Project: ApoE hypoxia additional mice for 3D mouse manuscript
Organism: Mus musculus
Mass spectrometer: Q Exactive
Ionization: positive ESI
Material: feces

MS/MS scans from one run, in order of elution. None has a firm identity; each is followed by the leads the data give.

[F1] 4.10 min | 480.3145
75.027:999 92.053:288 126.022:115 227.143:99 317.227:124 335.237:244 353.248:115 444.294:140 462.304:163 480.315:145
Tentatively CSCCNC(=O)CCC(C)C1CCC2C3C(=O)CC4CC(O)CCC4(C)C3CC(O)C12C or a related isomer (C27H45NO4S, [M+H]+). Class: Steroids and steroid derivatives. Estimated probability 0.52.
Peak assignments: 480.315 C27H46NO4S+ (precursor); 462.304 C27H44NO3S+ (H2O lost); 444.294 C27H42NO2S+ (2 H2O lost); 353.248 C24H33O2+; 335.237 C24H31O+; 317.227 C24H29+; 227.143 C16H19O+; 126.022 C2H8NO3S+; 92.053 C3H10NS+; 75.027 C3H7S+
Ranked candidates for C27H45NO4S [M+H]+: CSCCNC(=O)CCC(C)C1CCC2C3C(=O)CC4CC(O)CCC4(C)C3CC(O)C12C 0.32; something else 0.68

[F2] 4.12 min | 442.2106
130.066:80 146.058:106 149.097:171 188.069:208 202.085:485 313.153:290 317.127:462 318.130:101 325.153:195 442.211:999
Ion C25H29N3NaO3+, likely [M+Na]+ of C25H29N3O3; structure open. Estimated probability 0.77.
Peak assignments: 442.211 C25H29N3NaO3+ (precursor); 325.153 C17H22N2NaO3+; 317.127 C18H18N2NaO2+; 313.153 C16H22N2NaO3+; 202.085 C10H13NNaO2+; 188.069 C9H11NNaO2+; 149.097 C10H13O+; 146.058 C7H9NNaO+; 130.066 C9H8N+

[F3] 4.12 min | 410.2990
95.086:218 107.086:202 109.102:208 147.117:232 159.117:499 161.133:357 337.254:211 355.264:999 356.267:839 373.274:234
Tentatively cholic acid, CC(CCC(=O)O)C1CCC2C3C(O)CC4CC(O)CCC4(C)C3CC(O)C12C or a related isomer (C24H40O5, [M+H]+). What was isolated is the M+1 isotope of that ion. Estimated probability 0.64.

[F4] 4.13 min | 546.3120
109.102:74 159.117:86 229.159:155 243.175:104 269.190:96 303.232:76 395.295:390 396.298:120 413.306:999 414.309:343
Ion formula probably C27H48NO8S+.

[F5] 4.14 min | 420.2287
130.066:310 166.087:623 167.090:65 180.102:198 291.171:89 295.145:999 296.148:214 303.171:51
Ion formula probably C25H30N3O3+. Estimated probability 0.61.
Peak assignments: 303.171 C17H23N2O3+; 295.145 C18H19N2O2+; 291.171 C16H23N2O3+; 180.102 C10H14NO2+; 166.087 C9H12NO2+; 130.066 C9H8N+

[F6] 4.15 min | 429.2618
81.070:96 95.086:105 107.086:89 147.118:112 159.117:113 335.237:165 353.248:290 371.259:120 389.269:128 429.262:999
Tentatively CC(CCC(=O)O)C1CCC2C3C(=O)C(O)C4CC(O)CCC4(C)C3CCC12C or a related isomer (C24H38O5, [M+Na]+). Class: Steroids and steroid derivatives. Estimated probability 0.58.
Peak assignments: 429.262 C24H38NaO5+ (precursor); 389.269 C24H37O4+ (HNaO lost); 371.259 C24H35O3+ (H3NaO2 lost); 353.248 C24H33O2+ (H5NaO3 lost); 335.237 C24H31O+ (H7NaO4 lost); 159.117 C12H15+; 147.118 C11H15+; 107.086 C8H11+; 95.086 C7H11+; 81.070 C6H9+

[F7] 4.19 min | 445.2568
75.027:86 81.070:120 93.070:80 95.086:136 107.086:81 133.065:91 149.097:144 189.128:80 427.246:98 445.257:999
Ion formula probably C24H38NaO6+. Estimated probability 0.54.
Peak assignments: 445.257 C24H38NaO6+ (precursor); 427.246 C24H36NaO5+ (H2O lost); 189.128 C13H17O+; 149.097 C10H13O+; 133.065 C9H9O+; 107.086 C8H11+; 95.086 C7H11+; 93.070 C7H9+; 81.070 C6H9+

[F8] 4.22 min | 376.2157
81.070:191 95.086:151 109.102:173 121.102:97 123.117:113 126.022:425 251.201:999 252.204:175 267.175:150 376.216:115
Tentatively the lipid FA 16:2;O amide of taurine (C18H33NO5S, [M+H]+). Estimated probability 0.63.
Peak assignments: 376.216 C18H34NO5S+ (precursor); 251.201 C16H27O2+; 126.022 C2H8NO3S+; 123.117 C9H15+; 121.102 C9H13+; 109.102 C8H13+; 95.086 C7H11+; 81.070 C6H9+
